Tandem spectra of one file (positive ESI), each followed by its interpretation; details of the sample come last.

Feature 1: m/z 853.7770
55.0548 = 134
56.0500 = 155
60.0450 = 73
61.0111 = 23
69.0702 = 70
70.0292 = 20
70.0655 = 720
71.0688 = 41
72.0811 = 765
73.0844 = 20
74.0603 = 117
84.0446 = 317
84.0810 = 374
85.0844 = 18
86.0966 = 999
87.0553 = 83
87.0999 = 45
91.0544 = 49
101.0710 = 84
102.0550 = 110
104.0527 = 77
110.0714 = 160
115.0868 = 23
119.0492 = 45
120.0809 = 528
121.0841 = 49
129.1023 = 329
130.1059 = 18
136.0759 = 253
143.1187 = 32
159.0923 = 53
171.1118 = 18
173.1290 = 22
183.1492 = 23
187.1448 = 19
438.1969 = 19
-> By mass alone: 159.0923 C10H11N2+, 136.0759 C8H10NO+, 129.1023 C6H13N2O+, 120.0809 C8H10N+, 110.0714 C5H8N3+, 102.0550 C4H8NO2+, 101.0710 C4H9N2O+, 87.0553 C3H7N2O+, 86.0966 C5H12N+, 84.0810 C5H10N+, 84.0446 C4H6NO+, 74.0603 C3H8NO+, 72.0811 C4H10N+, 70.0655 C4H8N+, 69.0702 C5H9+, 60.0450 C2H6NO+, 56.0500 C3H6N+, 55.0548 C4H7+. Often a marker: 136.0759 (tyrosine immonium), 120.0809 (phenylalanine immonium), 110.0714 (histidine immonium); isomers are possible. Elutes at 330 s.

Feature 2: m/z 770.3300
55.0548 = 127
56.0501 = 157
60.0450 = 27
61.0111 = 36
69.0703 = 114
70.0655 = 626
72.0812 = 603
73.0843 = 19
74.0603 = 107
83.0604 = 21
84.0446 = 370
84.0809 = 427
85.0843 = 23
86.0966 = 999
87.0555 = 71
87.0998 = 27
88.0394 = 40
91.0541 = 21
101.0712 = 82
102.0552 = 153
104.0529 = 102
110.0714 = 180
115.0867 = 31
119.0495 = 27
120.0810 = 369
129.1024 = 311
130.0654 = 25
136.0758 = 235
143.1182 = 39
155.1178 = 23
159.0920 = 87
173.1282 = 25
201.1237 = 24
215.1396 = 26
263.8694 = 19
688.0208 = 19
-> By mass alone: 159.0920 C10H11N2+, 136.0758 C8H10NO+, 129.1024 C6H13N2O+, 120.0810 C8H10N+, 110.0714 C5H8N3+, 102.0552 C4H8NO2+, 101.0712 C4H9N2O+, 87.0555 C3H7N2O+, 86.0966 C5H12N+, 84.0809 C5H10N+, 84.0446 C4H6NO+, 74.0603 C3H8NO+, 72.0812 C4H10N+, 70.0655 C4H8N+, 69.0703 C5H9+, 56.0501 C3H6N+, 55.0548 C4H7+. Often a marker: 136.0758 (tyrosine immonium), 120.0810 (phenylalanine immonium), 110.0714 (histidine immonium); isomers are possible. Elutes at 334 s.

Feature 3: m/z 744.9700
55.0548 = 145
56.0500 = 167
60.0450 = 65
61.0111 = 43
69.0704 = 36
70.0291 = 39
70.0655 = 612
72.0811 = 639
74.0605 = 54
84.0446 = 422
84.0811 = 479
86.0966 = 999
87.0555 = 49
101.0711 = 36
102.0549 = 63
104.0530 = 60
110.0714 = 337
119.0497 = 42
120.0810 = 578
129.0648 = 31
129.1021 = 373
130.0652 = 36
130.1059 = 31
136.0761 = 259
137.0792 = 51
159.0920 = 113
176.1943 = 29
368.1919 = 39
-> By mass alone: 159.0920 C10H11N2+, 136.0761 C8H10NO+, 129.1021 C6H13N2O+, 120.0810 C8H10N+, 110.0714 C5H8N3+, 102.0549 C4H8NO2+, 86.0966 C5H12N+, 84.0811 C5H10N+, 84.0446 C4H6NO+, 74.0605 C3H8NO+, 72.0811 C4H10N+, 70.0655 C4H8N+, 60.0450 C2H6NO+, 56.0500 C3H6N+, 55.0548 C4H7+. Often a marker: 136.0761 (tyrosine immonium), 120.0810 (phenylalanine immonium), 110.0714 (histidine immonium); isomers are possible. Elutes at 349 s.

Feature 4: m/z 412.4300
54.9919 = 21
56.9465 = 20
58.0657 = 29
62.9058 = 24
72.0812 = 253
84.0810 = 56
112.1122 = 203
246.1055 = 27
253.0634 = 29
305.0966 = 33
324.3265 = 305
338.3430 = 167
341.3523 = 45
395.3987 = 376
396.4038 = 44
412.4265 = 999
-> By mass alone: 112.1122 C7H14N+, 84.0810 C5H10N+, 72.0812 C4H10N+, 58.0657 C3H8N+. Elutes at 349 s.

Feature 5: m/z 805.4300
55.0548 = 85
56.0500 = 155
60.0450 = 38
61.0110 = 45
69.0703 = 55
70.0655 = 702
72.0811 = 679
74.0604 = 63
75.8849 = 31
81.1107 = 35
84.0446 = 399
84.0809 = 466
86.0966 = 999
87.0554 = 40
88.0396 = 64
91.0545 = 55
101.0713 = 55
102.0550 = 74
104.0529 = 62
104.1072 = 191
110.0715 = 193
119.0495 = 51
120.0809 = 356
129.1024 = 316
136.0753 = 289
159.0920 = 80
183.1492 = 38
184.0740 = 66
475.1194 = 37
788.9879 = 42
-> By mass alone: 159.0920 C10H11N2+, 129.1024 C6H13N2O+, 120.0809 C8H10N+, 110.0715 C5H8N3+, 104.1072 C5H14NO+, 102.0550 C4H8NO2+, 101.0713 C4H9N2O+, 91.0545 C7H7+, 88.0396 C3H6NO2+, 86.0966 C5H12N+, 84.0809 C5H10N+, 84.0446 C4H6NO+, 74.0604 C3H8NO+, 72.0811 C4H10N+, 70.0655 C4H8N+, 69.0703 C5H9+, 56.0500 C3H6N+, 55.0548 C4H7+. Often a marker: 120.0809 (phenylalanine immonium), 110.0715 (histidine immonium), 104.1072 (choline); isomers are possible. Elutes at 354 s.

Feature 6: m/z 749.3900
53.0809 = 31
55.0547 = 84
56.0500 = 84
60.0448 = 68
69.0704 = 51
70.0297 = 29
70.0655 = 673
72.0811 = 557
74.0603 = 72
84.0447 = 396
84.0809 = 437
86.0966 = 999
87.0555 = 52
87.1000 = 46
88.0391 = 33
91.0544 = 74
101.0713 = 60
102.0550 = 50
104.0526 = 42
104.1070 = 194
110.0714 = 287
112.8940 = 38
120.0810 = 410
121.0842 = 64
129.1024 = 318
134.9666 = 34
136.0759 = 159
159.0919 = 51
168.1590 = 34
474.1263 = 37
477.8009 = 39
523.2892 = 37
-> By mass alone: 159.0919 C10H11N2+, 136.0759 C8H10NO+, 129.1024 C6H13N2O+, 120.0810 C8H10N+, 110.0714 C5H8N3+, 104.1070 C5H14NO+, 101.0713 C4H9N2O+, 91.0544 C7H7+, 87.0555 C3H7N2O+, 86.0966 C5H12N+, 84.0809 C5H10N+, 84.0447 C4H6NO+, 74.0603 C3H8NO+, 72.0811 C4H10N+, 70.0655 C4H8N+, 69.0704 C5H9+, 60.0448 C2H6NO+, 56.0500 C3H6N+, 55.0547 C4H7+. Often a marker: 136.0759 (tyrosine immonium), 120.0810 (phenylalanine immonium), 110.0714 (histidine immonium); isomers are possible. Elutes at 356 s.

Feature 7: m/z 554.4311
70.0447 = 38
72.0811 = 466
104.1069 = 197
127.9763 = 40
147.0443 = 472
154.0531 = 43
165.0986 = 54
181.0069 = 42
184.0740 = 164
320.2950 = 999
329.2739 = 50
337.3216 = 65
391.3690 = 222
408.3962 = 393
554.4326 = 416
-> By mass alone: 104.1069 C5H14NO+, 72.0811 C4H10N+. Often a marker: 104.1069 (choline); isomers are possible. Ranked ion formulas (unconfirmed): C34H56N3O3+ 0.38. Elutes at 358 s.

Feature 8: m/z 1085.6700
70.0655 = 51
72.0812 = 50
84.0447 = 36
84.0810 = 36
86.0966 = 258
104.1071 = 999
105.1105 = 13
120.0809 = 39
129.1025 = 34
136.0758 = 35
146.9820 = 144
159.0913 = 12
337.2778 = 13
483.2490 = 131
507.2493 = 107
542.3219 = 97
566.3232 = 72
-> By mass alone: 104.1071 C5H14NO+, 86.0966 C5H12N+, 72.0812 C4H10N+, 70.0655 C4H8N+. Often a marker: 104.1071 (choline), 86.0966 (leucine or isoleucine immonium); isomers are possible. Elutes at 362 s.

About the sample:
Source: Mus musculus
Acquired on: Q Exactive
Preparation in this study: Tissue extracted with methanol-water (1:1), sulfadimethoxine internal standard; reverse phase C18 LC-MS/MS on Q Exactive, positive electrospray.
Material: jejunum
Method: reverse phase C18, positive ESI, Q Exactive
Extract: methanol-water (1:1)
Title: ABX 3D Mouse Plates 1-16
Tags: 3DMouse
